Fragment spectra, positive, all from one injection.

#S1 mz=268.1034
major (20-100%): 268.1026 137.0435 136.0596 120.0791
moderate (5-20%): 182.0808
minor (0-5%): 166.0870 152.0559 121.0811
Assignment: Likely Adenosine, Nc1ncnc2c1ncn2C1OC(CO)C(O)C1O (C10H13N5O4, [M+H]+). Class: Purine nucleosides. Observed at 1.0 min.
Annotated peaks: m/z 268.1026 precursor; m/z 152.0559 C5H6N5O+; m/z 136.0596 C4H10NO4+; m/z 120.0791 C8H10N+
Candidates for C10H13N5O4 [M+H]+, with the chance of each: Adenosine, Nc1ncnc2c1ncn2C1OC(CO)C(O)C1O: 0.81; none of these: 0.19

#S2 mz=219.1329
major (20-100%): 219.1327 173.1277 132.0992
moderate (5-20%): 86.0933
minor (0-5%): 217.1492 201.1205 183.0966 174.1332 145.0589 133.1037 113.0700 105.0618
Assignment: Ion formula C9H19N2O4+; adduct and structure open. This scan alone may not settle the call. Observed at 1.0 min.

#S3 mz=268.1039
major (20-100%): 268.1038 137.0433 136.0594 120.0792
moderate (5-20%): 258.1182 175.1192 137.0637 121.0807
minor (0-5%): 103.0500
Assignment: Tentatively Adenosine, Nc1ncnc2c1ncn2C1OC(CO)C(O)C1O (C10H13N5O4, [M+H]+). Observed at 1.0 min.
Annotated peaks: m/z 268.1038 precursor; m/z 136.0594 C4H10NO4+; m/z 120.0792 C8H10N+; m/z 103.0500 C3H7N2O2+
Candidates for C10H13N5O4 [M+H]+, with the chance of each: Adenosine, Nc1ncnc2c1ncn2C1OC(CO)C(O)C1O: 0.56; none of these: 0.44

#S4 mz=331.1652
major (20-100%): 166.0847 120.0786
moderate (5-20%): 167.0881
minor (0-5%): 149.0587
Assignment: Ion formula C18H23N2O4+; adduct and structure open. This scan alone may not settle the call. Observed at 1.0 min.
Annotated peaks: m/z 166.0847 C9H12NO2+; m/z 149.0587 C9H9O2+

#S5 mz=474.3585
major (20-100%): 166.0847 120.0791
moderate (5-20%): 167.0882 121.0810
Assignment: Fragments with one fitting formula: 120.0791 C8H10N+. Formula candidates: C26H52NO4S+ (59% of fragment height). Observed at 1.0 min.

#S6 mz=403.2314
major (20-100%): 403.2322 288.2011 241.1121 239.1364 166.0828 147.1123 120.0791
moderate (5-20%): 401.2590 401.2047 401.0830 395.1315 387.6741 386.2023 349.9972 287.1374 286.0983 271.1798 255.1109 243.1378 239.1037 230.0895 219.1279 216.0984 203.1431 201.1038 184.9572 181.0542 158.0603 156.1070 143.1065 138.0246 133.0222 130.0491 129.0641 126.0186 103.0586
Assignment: Neutral losses: NH3 to 386.2023. Fragments with one fitting formula: 143.1065 C8H15O2+, 130.0491 C5H8NO3+, 126.0186 C5H4NO3+. Observed at 1.1 min.

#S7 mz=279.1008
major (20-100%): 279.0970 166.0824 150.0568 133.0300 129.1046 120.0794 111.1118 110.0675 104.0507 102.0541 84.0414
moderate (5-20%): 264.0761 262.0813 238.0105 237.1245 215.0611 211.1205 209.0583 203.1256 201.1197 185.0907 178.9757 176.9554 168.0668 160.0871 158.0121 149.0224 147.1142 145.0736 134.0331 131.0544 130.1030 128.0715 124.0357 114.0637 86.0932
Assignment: Neutral losses: C5H7NO3 to 150.0568. Fragments with one fitting formula: 120.0794 C8H10N+, 102.0541 C4H8NO2+. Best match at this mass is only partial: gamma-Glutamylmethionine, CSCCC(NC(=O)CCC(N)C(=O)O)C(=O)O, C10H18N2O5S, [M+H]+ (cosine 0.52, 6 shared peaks). Observed at 1.1 min.

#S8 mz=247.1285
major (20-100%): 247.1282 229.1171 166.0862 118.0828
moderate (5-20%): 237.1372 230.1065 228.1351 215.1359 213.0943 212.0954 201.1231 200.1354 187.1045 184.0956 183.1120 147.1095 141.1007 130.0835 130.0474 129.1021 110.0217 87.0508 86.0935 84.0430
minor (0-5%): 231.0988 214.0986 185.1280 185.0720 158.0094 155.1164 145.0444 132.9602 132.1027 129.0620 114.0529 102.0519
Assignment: Ion formula C10H19N2O5+; adduct and structure open. This scan alone may not settle the call. Observed at 1.1 min.

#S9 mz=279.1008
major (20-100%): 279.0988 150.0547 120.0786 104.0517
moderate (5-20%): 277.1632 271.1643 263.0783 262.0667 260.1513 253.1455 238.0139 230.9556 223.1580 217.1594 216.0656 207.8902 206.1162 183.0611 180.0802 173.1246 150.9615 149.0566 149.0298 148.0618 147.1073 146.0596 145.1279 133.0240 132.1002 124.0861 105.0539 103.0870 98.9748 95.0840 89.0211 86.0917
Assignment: [M+H]+ of C10H18N2O5S; a weak lead is gamma-Glutamylmethionine, CSCCC(NC(=O)CCC(N)C(=O)O)C(=O)O or something close to it. Observed at 1.1 min.

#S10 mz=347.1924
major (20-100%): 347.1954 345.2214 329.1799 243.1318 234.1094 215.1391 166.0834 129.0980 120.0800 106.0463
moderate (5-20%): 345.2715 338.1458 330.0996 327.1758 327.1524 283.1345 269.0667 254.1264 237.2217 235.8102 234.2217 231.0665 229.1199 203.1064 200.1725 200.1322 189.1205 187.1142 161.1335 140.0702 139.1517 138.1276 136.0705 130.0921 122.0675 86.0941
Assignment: Ion formula probably C14H27N4O6+. This scan alone may not settle the call. Observed at 1.1 min.

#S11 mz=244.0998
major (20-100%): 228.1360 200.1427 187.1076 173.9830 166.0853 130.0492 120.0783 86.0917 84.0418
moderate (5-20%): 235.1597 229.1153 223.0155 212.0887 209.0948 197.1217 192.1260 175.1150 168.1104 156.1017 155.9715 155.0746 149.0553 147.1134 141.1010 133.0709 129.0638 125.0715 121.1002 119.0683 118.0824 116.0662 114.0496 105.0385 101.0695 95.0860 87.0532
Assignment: Ion formula probably C11H18NO3S+. Some main peaks are unassigned, so the spectrum may be mixed. Observed at 1.1 min.

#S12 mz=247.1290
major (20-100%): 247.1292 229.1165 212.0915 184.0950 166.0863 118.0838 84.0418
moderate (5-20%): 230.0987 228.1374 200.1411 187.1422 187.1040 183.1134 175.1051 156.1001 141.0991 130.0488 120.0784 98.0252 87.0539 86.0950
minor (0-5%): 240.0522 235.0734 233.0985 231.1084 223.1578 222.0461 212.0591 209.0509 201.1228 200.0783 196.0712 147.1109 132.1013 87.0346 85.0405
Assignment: Neutral losses: H2O to 229.1165, H2O + NH3 to 212.0915. Fragments with one fitting formula: 132.1013 C6H14NO2+, 130.0488 C5H8NO3+, 87.0539 C3H7N2O+, 86.0950 C5H12N+. Observed at 1.1 min.

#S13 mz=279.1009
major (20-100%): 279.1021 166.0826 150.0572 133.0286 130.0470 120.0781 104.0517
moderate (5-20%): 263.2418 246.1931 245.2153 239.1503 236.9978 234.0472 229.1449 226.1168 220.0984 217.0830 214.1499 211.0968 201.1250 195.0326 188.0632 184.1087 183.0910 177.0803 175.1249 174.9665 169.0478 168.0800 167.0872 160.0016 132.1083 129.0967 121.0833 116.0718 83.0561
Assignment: Ion formula C10H19N2O5S+; adduct and structure open. This scan alone may not settle the call. Observed at 1.1 min.

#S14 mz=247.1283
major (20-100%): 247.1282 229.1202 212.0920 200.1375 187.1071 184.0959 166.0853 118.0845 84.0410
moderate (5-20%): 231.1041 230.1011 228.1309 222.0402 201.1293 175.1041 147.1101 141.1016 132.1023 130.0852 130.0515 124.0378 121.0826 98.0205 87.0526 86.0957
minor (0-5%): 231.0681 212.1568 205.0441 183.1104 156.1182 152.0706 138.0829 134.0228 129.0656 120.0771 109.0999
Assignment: Likely formula C10H18N2O5 ([M+H]+, ion C10H19N2O5+). This scan alone may not settle the call. Observed at 1.1 min.
Annotated peaks: m/z 247.1282 precursor; m/z 230.1011 C10H16NO5+; m/z 187.1071 C8H15N2O3+; m/z 184.0959 C9H14NO3+; m/z 166.0853 C9H12NO2+; m/z 141.1016 C7H13N2O+; m/z 134.0228 C7H4NO2+; m/z 130.0852 C6H12NO2+; m/z 130.0515 C8H6N2+•; m/z 129.0656 C5H9N2O2+; m/z 124.0378 C6H6NO2+; m/z 118.0845 C5H12NO2+; m/z 109.0999 C8H13+; m/z 86.0957 C5H12N+
Candidates for C10H18N2O5 [M+H]+, with the chance of each: gamma-glutamylvaline, CC(C)C(NC(=O)CCC(N)C(=O)O)C(=O)O: 0.18; 2-amino-5-[[(1S)-1-carboxybutyl]amino]-5-oxopentanoic acid, CCCC(NC(=O)CCC(N)C(=O)O)C(=O)O: 0.09; none of these: 0.73

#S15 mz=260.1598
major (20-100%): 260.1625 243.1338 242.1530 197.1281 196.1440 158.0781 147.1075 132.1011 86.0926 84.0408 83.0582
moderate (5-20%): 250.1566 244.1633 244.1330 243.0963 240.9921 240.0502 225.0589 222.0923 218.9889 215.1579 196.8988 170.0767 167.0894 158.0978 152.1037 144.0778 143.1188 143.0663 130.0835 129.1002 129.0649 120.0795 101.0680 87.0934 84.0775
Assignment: Neutral losses: CH2O2 + H2O to 196.1440. Fragments with one fitting formula: 132.1011 C6H14NO2+, 129.0649 C5H9N2O2+, 120.0795 C8H10N+. Observed at 1.1 min.

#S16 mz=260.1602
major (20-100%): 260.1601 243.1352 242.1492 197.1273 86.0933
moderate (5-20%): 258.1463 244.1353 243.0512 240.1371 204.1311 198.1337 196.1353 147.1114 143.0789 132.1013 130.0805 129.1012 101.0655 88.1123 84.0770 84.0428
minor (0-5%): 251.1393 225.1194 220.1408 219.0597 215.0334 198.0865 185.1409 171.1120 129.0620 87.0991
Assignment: Likely formula C11H21N3O4 ([M+H]+, ion C11H22N3O4+). This scan alone may not settle the call. Observed at 1.2 min.
Annotated peaks: m/z 260.1601 precursor; m/z 242.1492 C11H20N3O3+; m/z 198.0865 C8H12N3O3+; m/z 197.1273 C10H17N2O2+; m/z 171.1120 C8H15N2O2+; m/z 147.1114 C6H15N2O2+; m/z 132.1013 C6H14NO2+; m/z 129.1012 C6H13N2O+; m/z 88.1123 C5H14N+; m/z 84.0428 C4H6NO+
Candidates, with the chance of each: Pyroglutamylleucine, CC(C)CC(NC(=O)C1CCC(=O)N1)C(=O)O as [M+NH4]+: 0.16; CC(C)CC(NC(=O)CCC(N)C(N)=O)C(=O)O as [M+H]+ (in silico): 0.09; Gln-Leu, CC(C)CC(NC(=O)C(N)CCC(N)=O)C(=O)O as [M+H]+: 0.05; none of these: 0.70

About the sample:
Sample origin: Mus musculus
Acquired on: maXis
Sample: genotype: Iga knockout; time: 11 months; treatment: high-fat diet; material: feces; antibiotics: none; health: NASH, HCC, no IgA; method: reverse phase C18, ESI positive, maXis Impact HD; strain: C57Bl/6; extract: ethanol-water (9:1)
Study: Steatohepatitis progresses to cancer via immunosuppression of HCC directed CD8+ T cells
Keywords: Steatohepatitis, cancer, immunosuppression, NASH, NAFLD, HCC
